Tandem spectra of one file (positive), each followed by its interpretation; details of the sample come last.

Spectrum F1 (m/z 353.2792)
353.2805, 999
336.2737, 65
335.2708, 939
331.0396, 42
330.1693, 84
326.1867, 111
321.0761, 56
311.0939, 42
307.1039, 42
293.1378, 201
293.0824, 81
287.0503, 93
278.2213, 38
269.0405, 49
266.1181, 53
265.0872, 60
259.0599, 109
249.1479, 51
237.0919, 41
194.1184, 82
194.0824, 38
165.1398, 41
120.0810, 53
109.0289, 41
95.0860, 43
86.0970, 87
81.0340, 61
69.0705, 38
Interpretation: Tentative composition C20H37N2O3+. Eluted at 10.4 min.
Peaks:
- 69.0705 = C5H9+
- 81.0340 = C5H5O+
- 86.0970 = C5H12N+
- 95.0860 = C7H11+
- 109.0289 = C6H5O2+
- 120.0810 = C8H10N+
- 165.1398 = C10H17N2+
- 194.0824 = C10H12NO3+
- 194.1184 = C11H16NO2+
- 335.2708 = C20H35N2O2+ loss of H2O
- 353.2805 = precursor

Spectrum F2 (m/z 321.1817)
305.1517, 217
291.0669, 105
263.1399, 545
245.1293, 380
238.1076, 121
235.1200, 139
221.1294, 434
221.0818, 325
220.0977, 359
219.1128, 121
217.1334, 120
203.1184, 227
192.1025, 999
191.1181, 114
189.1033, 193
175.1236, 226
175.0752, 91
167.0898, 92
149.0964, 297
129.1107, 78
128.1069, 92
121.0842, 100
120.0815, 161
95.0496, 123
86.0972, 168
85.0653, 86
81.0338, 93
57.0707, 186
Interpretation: Candidate ion formulas, none certain: C17H25N2O4+, score 0.10. Mass differences fit C6H10O4 to 175.1236. Small ions: 149.0964 C10H13O+, 120.0815 C8H10N+, 95.0496 C6H7O+, 86.0972 C5H12N+, 85.0653 C5H9O+, 81.0338 C5H5O+, 57.0707 C4H9+. Commonly read as 120.0815 (phenylalanine immonium), 86.0972 (leucine or isoleucine immonium), though other structures fit. Eluted at 10.4 min.

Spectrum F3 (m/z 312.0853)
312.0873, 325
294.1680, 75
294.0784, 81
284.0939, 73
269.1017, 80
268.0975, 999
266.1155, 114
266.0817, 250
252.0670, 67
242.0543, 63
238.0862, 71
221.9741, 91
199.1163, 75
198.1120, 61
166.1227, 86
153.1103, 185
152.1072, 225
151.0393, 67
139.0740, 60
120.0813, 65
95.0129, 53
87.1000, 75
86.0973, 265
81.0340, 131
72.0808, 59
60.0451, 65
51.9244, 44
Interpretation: Tentative composition C15H15NNaO5+. This ion alone may not settle the call. Eluted at 10.4 min.

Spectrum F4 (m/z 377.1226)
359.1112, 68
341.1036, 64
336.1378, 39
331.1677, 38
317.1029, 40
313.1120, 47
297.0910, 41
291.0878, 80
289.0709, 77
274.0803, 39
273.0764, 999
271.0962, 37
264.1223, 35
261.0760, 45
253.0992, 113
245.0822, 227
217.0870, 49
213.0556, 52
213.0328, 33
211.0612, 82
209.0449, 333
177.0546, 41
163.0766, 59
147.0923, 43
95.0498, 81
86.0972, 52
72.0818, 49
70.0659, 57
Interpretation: Likely formula C19H20O8 ([M+H]+, ion C19H21O8+). Eluted at 10.4 min.
Peaks:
- 95.0498 = C6H7O+
- 163.0766 = C10H11O2+
- 177.0546 = C10H9O3+
- 209.0449 = C10H9O5+
- 211.0612 = C10H11O5+
- 213.0556 = C13H9O3+
- 217.0870 = C13H13O3+
- 245.0822 = C14H13O4+
- 261.0760 = C14H13O5+
- 273.0764 = C15H13O5+
- 291.0878 = C15H15O6+ loss of C4H6O2
- 317.1029 = C17H17O6+ loss of C2H4O2
- 341.1036 = C19H17O6+ loss of 2 H2O

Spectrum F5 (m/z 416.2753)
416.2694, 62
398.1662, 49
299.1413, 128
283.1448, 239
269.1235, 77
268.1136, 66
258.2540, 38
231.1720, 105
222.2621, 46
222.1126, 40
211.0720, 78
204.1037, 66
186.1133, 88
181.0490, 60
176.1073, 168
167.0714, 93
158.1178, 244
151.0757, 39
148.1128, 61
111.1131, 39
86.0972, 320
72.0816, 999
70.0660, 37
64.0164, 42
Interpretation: Candidate ion formulas, none certain: C20H38N3O6+, score 0.29. Small ions: 167.0714 C9H11O3+, 148.1128 C10H14N+, 86.0972 C5H12N+, 72.0816 C4H10N+. Commonly read as 86.0972 (leucine or isoleucine immonium), though other structures fit. Eluted at 10.4 min.

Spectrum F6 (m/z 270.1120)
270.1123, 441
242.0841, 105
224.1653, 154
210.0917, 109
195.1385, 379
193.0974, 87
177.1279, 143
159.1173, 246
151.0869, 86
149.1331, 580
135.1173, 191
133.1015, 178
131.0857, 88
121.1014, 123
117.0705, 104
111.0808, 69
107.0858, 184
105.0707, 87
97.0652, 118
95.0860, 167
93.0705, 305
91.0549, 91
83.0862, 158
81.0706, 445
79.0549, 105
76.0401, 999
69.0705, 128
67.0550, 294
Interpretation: Mass differences fit C2H4O2 to 210.0917. Small ions: 159.1173 C12H15+, 151.0869 C8H11N2O+, 135.1173 C10H15+, 133.1015 C10H13+, 131.0857 C10H11+, 121.1014 C9H13+, 117.0705 C9H9+, 111.0808 C7H11O+, 107.0858 C8H11+, 105.0707 C8H9+, 97.0652 C6H9O+, 95.0860 C7H11+, 93.0705 C7H9+, 91.0549 C7H7+, 83.0862 C6H11+, 81.0706 C6H9+, 79.0549 C6H7+, 76.0401 C2H6NO2+, 69.0705 C5H9+, 67.0550 C5H7+. Eluted at 10.4 min.

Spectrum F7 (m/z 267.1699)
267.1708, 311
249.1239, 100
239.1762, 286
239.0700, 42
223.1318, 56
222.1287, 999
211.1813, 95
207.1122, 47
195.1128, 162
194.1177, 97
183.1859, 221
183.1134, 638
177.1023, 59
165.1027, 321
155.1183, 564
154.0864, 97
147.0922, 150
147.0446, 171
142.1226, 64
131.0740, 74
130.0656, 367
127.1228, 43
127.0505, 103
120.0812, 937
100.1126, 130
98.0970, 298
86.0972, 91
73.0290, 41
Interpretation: Mass differences fit CO to 239.1762. Small ions: 165.1027 C9H13N2O+, 155.1183 C8H15N2O+, 147.0922 C9H11N2+, 127.0505 C5H7N2O2+, 120.0812 C8H10N+, 100.1126 C6H14N+, 98.0970 C6H12N+, 86.0972 C5H12N+. Commonly read as 120.0812 (phenylalanine immonium), though other structures fit. Eluted at 10.4 min.

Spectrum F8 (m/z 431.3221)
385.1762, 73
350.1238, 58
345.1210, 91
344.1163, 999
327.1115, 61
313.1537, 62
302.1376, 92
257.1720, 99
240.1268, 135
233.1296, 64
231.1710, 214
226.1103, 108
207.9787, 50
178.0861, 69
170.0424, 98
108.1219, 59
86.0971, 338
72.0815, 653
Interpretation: Small ions: 86.0971 C5H12N+, 72.0815 C4H10N+. Commonly read as 86.0971 (leucine or isoleucine immonium), though other structures fit. Eluted at 10.4 min.

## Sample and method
Source given for the study: cereal vinegar sediment (food)
Instrument: Q Exactive HF-X
Sample: material: cereal vinegar sediment; extract: 80% methanol; method: positive mode, HSS T3, Q Exactive HF-X
Study: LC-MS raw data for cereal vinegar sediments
